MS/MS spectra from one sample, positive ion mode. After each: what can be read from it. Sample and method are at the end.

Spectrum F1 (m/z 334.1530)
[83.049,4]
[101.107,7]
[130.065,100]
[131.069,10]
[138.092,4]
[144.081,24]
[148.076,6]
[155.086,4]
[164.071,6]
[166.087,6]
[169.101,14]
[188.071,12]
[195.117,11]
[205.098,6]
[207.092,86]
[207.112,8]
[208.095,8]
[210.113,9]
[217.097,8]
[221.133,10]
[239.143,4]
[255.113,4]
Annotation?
Low-mass fragments fit 169.101 C13H13+, 144.081 C10H10N+, 130.065 C9H8N+, 101.107 C5H13N2+. Commonly read as 130.065 (indole methylene), though other structures fit. No formula scored well. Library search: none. Retention time: 3.2 min.

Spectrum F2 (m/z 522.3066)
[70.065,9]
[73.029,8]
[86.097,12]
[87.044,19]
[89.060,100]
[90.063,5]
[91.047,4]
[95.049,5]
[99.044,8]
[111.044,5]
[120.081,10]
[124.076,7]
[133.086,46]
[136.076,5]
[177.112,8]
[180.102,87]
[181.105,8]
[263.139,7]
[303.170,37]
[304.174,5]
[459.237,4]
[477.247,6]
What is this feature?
Low-mass fragments fit 136.076 C8H10NO+, 133.086 C6H13O3+, 124.076 C7H10NO+, 120.081 C8H10N+, 111.044 C6H7O2+, 99.044 C5H7O2+, 95.049 C6H7O+, 89.060 C4H9O2+, 87.044 C4H7O2+, 86.097 C5H12N+, 73.029 C3H5O2+, 70.065 C4H8N+. Commonly read as 133.086 (polyethylene glycol unit), 89.060 (polyethylene glycol unit), though other structures fit. No formula scored well. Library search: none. Retention time: 3.2 min.

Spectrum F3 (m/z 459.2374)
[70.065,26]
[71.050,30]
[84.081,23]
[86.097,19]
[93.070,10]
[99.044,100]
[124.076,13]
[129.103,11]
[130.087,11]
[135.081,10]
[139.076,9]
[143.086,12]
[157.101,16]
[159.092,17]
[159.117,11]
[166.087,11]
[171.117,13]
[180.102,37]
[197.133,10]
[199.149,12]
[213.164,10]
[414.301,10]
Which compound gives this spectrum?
Low-mass fragments fit 171.117 C13H15+, 159.117 C12H15+, 159.092 C10H11N2+, 157.101 C12H13+, 143.086 C11H11+, 139.076 C8H11O2+, 135.081 C9H11O+, 130.087 C6H12NO2+, 129.103 C6H13N2O+, 124.076 C7H10NO+, 99.044 C5H7O2+, 93.070 C7H9+, 86.097 C5H12N+, 84.081 C5H10N+, 71.050 C4H7O+, 70.065 C4H8N+. Commonly read as 159.092 (tryptophan immonium), 86.097 (leucine or isoleucine immonium), 84.081 (lysine or pipecolate immonium), though other structures fit. No formula scored well. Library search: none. Retention time: 3.3 min.

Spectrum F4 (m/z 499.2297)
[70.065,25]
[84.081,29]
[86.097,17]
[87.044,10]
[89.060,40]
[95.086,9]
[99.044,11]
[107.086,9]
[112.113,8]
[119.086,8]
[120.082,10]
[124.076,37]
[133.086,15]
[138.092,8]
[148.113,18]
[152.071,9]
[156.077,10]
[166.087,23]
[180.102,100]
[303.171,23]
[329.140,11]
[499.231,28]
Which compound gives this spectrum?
Low-mass fragments fit 166.087 C9H12NO2+, 156.077 C6H10N3O2+, 152.071 C8H10NO2+, 148.113 C10H14N+, 138.092 C8H12NO+, 133.086 C6H13O3+, 124.076 C7H10NO+, 119.086 C9H11+, 112.113 C7H14N+, 107.086 C8H11+, 99.044 C5H7O2+, 95.086 C7H11+, 89.060 C4H9O2+, 87.044 C4H7O2+, 86.097 C5H12N+, 84.081 C5H10N+, 70.065 C4H8N+. Commonly read as 133.086 (polyethylene glycol unit), 89.060 (polyethylene glycol unit), 86.097 (leucine or isoleucine immonium), though other structures fit. Candidate ion formulas, none certain: C24H31N6O6+, score 0.11. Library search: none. Retention time: 3.3 min.

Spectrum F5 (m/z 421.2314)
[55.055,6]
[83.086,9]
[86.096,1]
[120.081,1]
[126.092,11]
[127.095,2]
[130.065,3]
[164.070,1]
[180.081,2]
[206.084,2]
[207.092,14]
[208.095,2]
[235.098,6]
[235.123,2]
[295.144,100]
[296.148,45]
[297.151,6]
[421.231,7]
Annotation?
Low-mass fragments fit 126.092 C7H12NO+, 83.086 C6H11+, 55.055 C4H7+. No formula scored well. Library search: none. Retention time: 3.3 min.

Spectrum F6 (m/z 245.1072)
[70.065,1]
[81.070,1]
[86.097,2]
[91.890,1]
[107.086,1]
[109.065,2]
[113.060,1]
[121.102,1]
[124.087,4]
[133.101,1]
[169.086,2]
[209.154,1]
[217.089,2] = C16H11N+•
[218.097,13] = C16H12N+ (HCN lost)
[219.100,3]
[243.092,1]
[245.107,100] = C17H13N2+ precursor
What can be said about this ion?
Ion formula probably C17H13N2+. This spectrum alone may not be enough to confirm it. Estimated probability 0.62. Retention time: 3.4 min.

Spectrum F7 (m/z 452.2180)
[110.071,2]
[124.076,4] = C7H10NO+
[126.092,5] = C7H12NO+
[136.076,2]
[138.092,2]
[146.060,100] = C9H8NO+
[147.064,10]
[152.071,2]
[156.077,2]
[164.071,23] = C9H10NO2+
[165.074,2]
[166.087,3]
[171.117,2]
[180.102,6] = C10H14NO2+
[182.082,24] = C9H12NO3+
[183.085,2]
[197.133,3]
[207.092,12] = C14H11N2+
[215.143,5] = C15H19O+
[235.098,3]
[241.159,3]
[307.164,2]
Which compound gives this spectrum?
Ion formula probably C25H30N3O5+. Estimated probability 0.80. Retention time: 3.4 min.

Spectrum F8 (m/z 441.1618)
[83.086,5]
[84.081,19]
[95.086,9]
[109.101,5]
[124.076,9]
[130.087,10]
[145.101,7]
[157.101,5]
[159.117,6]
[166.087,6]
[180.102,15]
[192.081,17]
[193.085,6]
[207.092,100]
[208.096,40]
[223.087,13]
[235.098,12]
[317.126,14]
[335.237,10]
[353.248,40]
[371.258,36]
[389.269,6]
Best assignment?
Low-mass fragments fit 166.087 C9H12NO2+, 159.117 C12H15+, 157.101 C12H13+, 145.101 C11H13+, 130.087 C6H12NO2+, 124.076 C7H10NO+, 109.101 C8H13+, 95.086 C7H11+, 84.081 C5H10N+, 83.086 C6H11+. Commonly read as 84.081 (lysine or pipecolate immonium), though other structures fit. No formula scored well. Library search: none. Retention time: 3.5 min.

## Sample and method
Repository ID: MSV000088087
